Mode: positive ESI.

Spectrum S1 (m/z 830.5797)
235.1490 (0.06) [C18H19+], 245.1552 (0.11), 253.1593 (0.09) [C18H21O+], 271.1699 (0.22) [C18H23O2+], 297.1856 (0.05) [C20H25O2+], 317.2276 (0.14) [C24H29+],
335.2379 (0.41) [C24H31O+], 353.2482 (1.00) [C24H33O2+], 371.2586 (0.42) [C24H35O3+], 389.2697 (0.58) [C24H37O4+], 407.2801 (0.08) [C24H39O5+], 424.3073 (0.16) [C24H42NO5+]
ID: Tentatively 7-Ketodeoxycholic acid, CC(CCC(=O)O)C1CCC2C3C(=O)CC4CC(O)CCC4(C)C3CC(O)C12C or a related isomer (C24H38O5, [2M+NH4]+). Class: Steroids and steroid derivatives. Another ion of the same compound would help confirm this. Eluted at 4.0 min.

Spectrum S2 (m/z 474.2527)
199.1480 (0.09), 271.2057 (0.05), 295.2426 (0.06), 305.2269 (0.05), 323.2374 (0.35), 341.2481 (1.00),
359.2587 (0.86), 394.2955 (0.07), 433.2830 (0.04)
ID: Likely formula C23H36O7S ([M+NH4]+, ion C23H40NO7S+). Eluted at 4.1 min.

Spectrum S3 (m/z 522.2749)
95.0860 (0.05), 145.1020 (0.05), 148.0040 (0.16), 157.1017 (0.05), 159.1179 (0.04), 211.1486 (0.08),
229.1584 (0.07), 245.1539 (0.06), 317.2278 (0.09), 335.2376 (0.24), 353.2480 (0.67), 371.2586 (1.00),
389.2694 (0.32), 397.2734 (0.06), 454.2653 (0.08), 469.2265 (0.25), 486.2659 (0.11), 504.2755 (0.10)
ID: The ion is C24H44NO9S+. Eluted at 4.1 min.

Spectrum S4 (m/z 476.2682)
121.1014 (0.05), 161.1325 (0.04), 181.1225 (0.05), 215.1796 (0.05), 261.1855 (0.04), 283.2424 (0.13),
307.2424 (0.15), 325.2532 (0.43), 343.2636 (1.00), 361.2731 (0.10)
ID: Likely formula C23H38O7S ([M+NH4]+, ion C23H42NO7S+). Eluted at 4.2 min.

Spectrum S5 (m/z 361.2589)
81.0702 (0.26) [C6H9+], 93.0700 (0.13) [C7H9+], 95.0857 (0.19) [C7H11+], 109.1013 (0.20) [C8H13+], 119.0856 (0.11) [C9H11+], 121.1013 (0.25) [C9H13+],
131.0859 (0.11) [C10H11+], 133.1017 (0.12) [C10H13+], 135.1174 (0.13) [C10H15+], 145.1013 (0.11) [C11H13+], 147.1170 (0.16) [C11H15+], 153.0912 (0.14) [C9H13O2+],
159.1169 (0.11) [C12H15+], 167.1067 (0.14) [C10H15O2+ (loss of C9H22O4)], 229.1956 (0.11) [C17H25+ (loss of C2H12O6)], 247.2057 (0.15) [C17H27O+ (loss of C2H10O5)], 257.1904 (0.24) [C18H25O+ (loss of CH12O5)], 265.2171 (0.12) [C17H29O2+ (loss of C2H8O4)],
275.2011 (1.00) [C18H27O2+ (loss of CH10O4)], 293.2115 (0.96) [C18H29O3+ (loss of CH8O3)], 307.2260 (0.20) [C19H31O3+ (loss of 3 H2O)], 325.2368 (0.16) [C19H33O4+ (loss of 2 H2O)]
ID: Tentatively the lipid FA 18:1;O4 methyl ester (C19H36O6, [M+H]+). Eluted at 4.4 min.

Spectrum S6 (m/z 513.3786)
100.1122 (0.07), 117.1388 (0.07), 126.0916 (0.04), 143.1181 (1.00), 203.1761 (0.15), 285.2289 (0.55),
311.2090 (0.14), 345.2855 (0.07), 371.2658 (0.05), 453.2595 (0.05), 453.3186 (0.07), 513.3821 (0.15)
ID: Small ions: 143.1181 C7H15N2O+, 117.1388 C6H17N2+, 100.1122 C6H14N+. Eluted at 4.4 min.

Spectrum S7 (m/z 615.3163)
146.0579 (0.07) [C7H9NNaO+], 188.0686 (0.04) [C9H11NNaO2+], 202.0841 (0.60) [C10H13NNaO2+], 313.1527 (1.00) [C16H22N2NaO3+], 325.1531 (0.34) [C17H22N2NaO3+], 615.3162 (0.26) [precursor]
ID: [M+Na]+ of C33H44N4O6, probably Urobilinogen, CCC1=C(C)C(Cc2[nH]c(Cc3[nH]c(CC4NC(=O)C(C)=C4CC)c(C)c3CCC(=O)O)c(CCC(=O)O)c2C)NC1=O. Class: Tetrapyrroles and derivatives. Eluted at 4.5 min.
Structure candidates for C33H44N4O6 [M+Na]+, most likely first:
  Urobilinogen, CCC1=C(C)C(Cc2[nH]c(Cc3[nH]c(CC4NC(=O)C(C)=C4CC)c(C)c3CCC(=O)O)c(CCC(=O)O)c2C)NC1=O: 0.74
  CCC1=C(C)C(Cc2[nH]c(Cc3[nH]c(CC4NC(=O)C(CC)=C4C)c(C)c3CCC(=O)O)c(CCC(=O)O)c2C)NC1=O: 0.08
  something else: 0.18

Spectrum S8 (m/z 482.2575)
75.0266 (0.08) [C3H7S+], 81.0703 (0.04) [C6H9+], 95.0857 (0.08) [C7H11+], 109.1012 (0.09) [C8H13+], 121.1013 (0.05) [C9H13+], 126.0221 (0.35) [C2H8NO3S+],
151.0756 (1.00) [C9H11O2+], 177.0914 (0.11) [C11H13O2+], 189.1642 (0.04) [C14H21+], 191.1068 (0.38) [C12H15O2+], 199.1120 (0.04) [C14H15O+], 205.1223 (0.10) [C13H17O2+],
207.1748 (0.06) [C14H23O+], 219.1747 (0.05) [C15H23O+], 332.1889 (0.22) [C16H30NO4S+ (loss of C9H10O2)], 337.2523 (0.05) [C24H33O+ (loss of CH7NO5S)], 344.1889 (0.07) [C17H30NO4S+ (loss of C8H10O2)], 357.2422 (0.05) [C23H33O3+ (loss of C2H7NO3S)],
428.2998 (0.07), 482.2610 (0.05) [precursor]
ID: Likely formula C25H39NO6S ([M+H]+, ion C25H40NO6S+). Eluted at 4.7 min.
Structure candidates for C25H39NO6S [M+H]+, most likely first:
  CC(=CCCC1(C)CCc2cc(O)c(C)c(C)c2O1)CCCC(C)C(=O)NCCS(=O)(=O)O (in silico): 0.15
  something else: 0.85

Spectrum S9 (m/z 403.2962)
81.0705 (0.13) [C6H9+], 114.0916 (0.45) [C6H12NO+], 129.0710 (0.06) [C10H9+], 131.1180 (0.30) [C6H15N2O+], 135.0813 (0.07) [C9H11O+], 147.0806 (0.21) [C10H11O+],
151.0759 (0.08) [C9H11O2+], 161.0974 (0.08), 163.0762 (0.11) [C10H11O2+], 171.1176 (0.06) [C13H15+], 175.0760 (0.23) [C11H11O2+], 175.1123 (0.08) [C12H15O+],
185.0960 (0.08) [C13H13O+], 189.0913 (0.07) [C12H13O2+], 203.1071 (0.07) [C13H15O2+], 227.1801 (0.10) [C17H23+ (loss of C7H16N2O3)], 245.1915 (0.18), 255.1745 (0.12) [C18H23O+ (loss of C6H16N2O2)],
273.1856 (0.21) [C18H25O2+ (loss of C6H14N2O)], 315.0724 (0.06), 344.2610 (0.21), 403.2961 (1.00) [precursor]
ID: Best ion formula, uncertain: C24H39N2O3+. Another ion of the same compound would help confirm this. Eluted at 4.8 min.

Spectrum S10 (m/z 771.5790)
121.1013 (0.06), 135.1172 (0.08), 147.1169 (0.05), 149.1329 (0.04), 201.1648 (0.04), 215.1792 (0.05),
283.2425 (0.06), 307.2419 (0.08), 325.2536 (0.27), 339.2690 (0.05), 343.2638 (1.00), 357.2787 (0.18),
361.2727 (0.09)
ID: Small ions: 135.1172 C10H15+, 121.1013 C9H13+. Eluted at 5.0 min.

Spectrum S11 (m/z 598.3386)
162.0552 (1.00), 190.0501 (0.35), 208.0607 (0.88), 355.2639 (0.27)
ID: Formula candidates: C34H48NO8+ (86% of fragment height). Assuming C34H48NO8+: fragments: 355.2639 C24H35O2+, 208.0607 C10H10NO4+, 190.0501 C10H8NO3+, 162.0552 C9H8NO2+. Eluted at 5.2 min.

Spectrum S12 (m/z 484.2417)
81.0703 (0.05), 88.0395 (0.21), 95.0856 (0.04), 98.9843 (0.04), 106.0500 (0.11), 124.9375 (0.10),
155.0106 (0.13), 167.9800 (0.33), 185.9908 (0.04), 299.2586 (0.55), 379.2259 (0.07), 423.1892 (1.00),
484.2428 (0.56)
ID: Small ions: 106.0500 C3H8NO3+, 88.0395 C3H6NO2+. Eluted at 5.2 min.

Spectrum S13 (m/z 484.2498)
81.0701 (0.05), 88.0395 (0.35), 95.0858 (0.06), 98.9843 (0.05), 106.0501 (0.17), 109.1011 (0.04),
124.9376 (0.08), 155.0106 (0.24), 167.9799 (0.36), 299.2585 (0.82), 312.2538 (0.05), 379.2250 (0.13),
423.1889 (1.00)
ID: Small ions: 106.0501 C3H8NO3+, 95.0858 C7H11+, 88.0395 C3H6NO2+. Eluted at 5.2 min.

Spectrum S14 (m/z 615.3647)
146.0603 (0.11) [C9H8NO+], 162.0553 (0.80) [C9H8NO2+], 190.0502 (0.37) [C10H8NO3+], 208.0608 (1.00) [C10H10NO4+], 355.2638 (0.41) [C24H35O2+]
ID: Best ion formula, uncertain: C34H51N2O8+. Class: Steroids and steroid derivatives. Eluted at 5.3 min.

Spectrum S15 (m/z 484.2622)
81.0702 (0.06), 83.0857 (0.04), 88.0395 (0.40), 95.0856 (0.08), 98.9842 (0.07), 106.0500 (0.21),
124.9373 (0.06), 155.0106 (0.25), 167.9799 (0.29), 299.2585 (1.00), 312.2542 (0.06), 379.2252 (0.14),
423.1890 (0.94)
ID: Small ions: 106.0500 C3H8NO3+, 95.0856 C7H11+, 88.0395 C3H6NO2+, 81.0702 C6H9+. Eluted at 5.3 min.

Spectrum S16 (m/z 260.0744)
228.0482 (0.36) [C13H10NOS+ (loss of CH4O)], 245.0509 (1.00) [C13H11NO2S+•], 260.0744 (0.91) [precursor]
ID: Likely formula C14H13NO2S ([M+H]+, ion C14H14NO2S+). Eluted at 5.3 min.

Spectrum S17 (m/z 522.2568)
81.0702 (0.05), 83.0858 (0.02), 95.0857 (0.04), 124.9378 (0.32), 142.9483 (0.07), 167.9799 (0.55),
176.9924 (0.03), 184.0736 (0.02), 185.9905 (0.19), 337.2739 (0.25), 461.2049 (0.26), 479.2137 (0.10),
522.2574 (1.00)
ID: Small ions: 95.0857 C7H11+, 81.0702 C6H9+. Eluted at 5.4 min.

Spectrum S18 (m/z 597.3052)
81.0702 (0.16) [C6H9+], 83.0858 (0.05) [C6H11+], 93.0703 (0.04) [C7H9+], 95.0857 (0.12) [C7H11+], 97.1015 (0.05) [C7H13+], 109.1013 (0.07) [C8H13+],
337.2743 (1.00) [C21H37O3+]
ID: Tentatively the lipid LPI 18:2 (C27H49O12P, [M+H]+). Eluted at 5.4 min.

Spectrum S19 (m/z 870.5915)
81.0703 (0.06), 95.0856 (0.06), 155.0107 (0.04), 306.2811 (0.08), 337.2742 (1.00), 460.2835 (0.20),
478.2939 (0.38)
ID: Small ions: 95.0856 C7H11+, 81.0703 C6H9+. Eluted at 5.5 min.

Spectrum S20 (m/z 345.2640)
79.0546 (0.06) [C6H7+], 81.0702 (0.12) [C6H9+], 93.0700 (0.10) [C7H9+], 95.0857 (0.09) [C7H11+], 107.0856 (0.11) [C8H11+], 109.1012 (0.06) [C8H13+],
121.1013 (0.36) [C9H13+], 133.1013 (0.09) [C10H13+], 135.1170 (0.29) [C10H15+], 145.1014 (0.04) [C11H13+], 147.1170 (0.06) [C11H15+ (loss of C8H22O5)], 149.1328 (0.09) [C11H17+ (loss of C8H20O5)],
151.1123 (0.07) [C10H15O+ (loss of C9H22O4)], 159.1170 (0.07) [C12H15+ (loss of C7H22O5)], 161.1328 (0.05) [C12H17+ (loss of C7H20O5)], 163.1127 (0.05) [C11H15O+ (loss of C8H22O4)], 241.1954 (0.10) [C18H25+ (loss of CH12O5)], 249.2218 (0.05) [C17H29O+ (loss of C2H8O4)],
259.2060 (0.17) [C18H27O+ (loss of CH10O4)], 277.2167 (1.00) [C18H29O2+ (loss of CH8O3)], 291.2321 (0.07) [C19H31O2+ (loss of 3 H2O)], 309.2429 (0.49) [C19H33O3+ (loss of 2 H2O)]
ID: Tentatively the lipid FA 18:1;O3 methyl ester (C19H36O5, [M+H]+). Eluted at 5.5 min.

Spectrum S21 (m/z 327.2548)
79.0545 (0.11) [C6H7+], 81.0702 (0.22) [C6H9+], 83.0858 (0.09) [C6H11+], 91.0544 (0.08) [C7H7+], 93.0700 (0.28) [C7H9+], 95.0857 (0.19) [C7H11+],
107.0856 (0.21) [C8H11+], 109.1009 (0.12) [C8H13+], 121.1014 (0.59) [C9H13+], 133.1015 (0.14) [C10H13+ (loss of C9H22O4)], 135.1171 (0.38) [C10H15+ (loss of C9H20O4)], 145.1015 (0.08) [C11H13+ (loss of C8H22O4)],
147.1168 (0.14) [C11H15+ (loss of C8H20O4)], 149.1331 (0.14) [C11H17+ (loss of C8H18O4)], 151.1121 (0.13) [C10H15O+ (loss of C9H20O3)], 159.1171 (0.08) [C12H15+ (loss of C7H20O4)], 163.1118 (0.08) [C11H15O+ (loss of C8H20O3)], 241.1956 (0.10) [C18H25+ (loss of CH10O4)],
259.2069 (0.18) [C18H27O+ (loss of CH8O3)], 277.2167 (1.00) [C18H29O2+ (loss of CH6O2)], 291.2327 (0.08) [C19H31O2+ (loss of 2 H2O)], 309.2435 (0.19) [C19H33O3+ (loss of H2O)]
ID: Likely formula C19H34O4 ([M+H]+, ion C19H35O4+). Class: Fatty Acyls. Eluted at 5.5 min.

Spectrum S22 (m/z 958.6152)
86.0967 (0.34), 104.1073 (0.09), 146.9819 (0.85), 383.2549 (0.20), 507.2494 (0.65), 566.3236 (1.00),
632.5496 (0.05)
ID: Small ions: 104.1073 C5H14NO+, 86.0967 C5H12N+. Eluted at 5.6 min.

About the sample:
Organism or sample type: Mus musculus
MS platform: Q Exactive
Study design: Fecal metabolomics of mice lacking the bile acid regulators Fxr and Shp (double knockout) and wild type, of both sexes, to study sex differences in bile acid excretion and liver cancer risk. Two samples come from mice given a bile acid sequestrant (cholestyramine).
This injection: method: LC-MS/MS positive mode, Q Exactive, C18; material: feces; extract: 50% methanol in water
Dataset: Sex differences in HCC mouse fecal
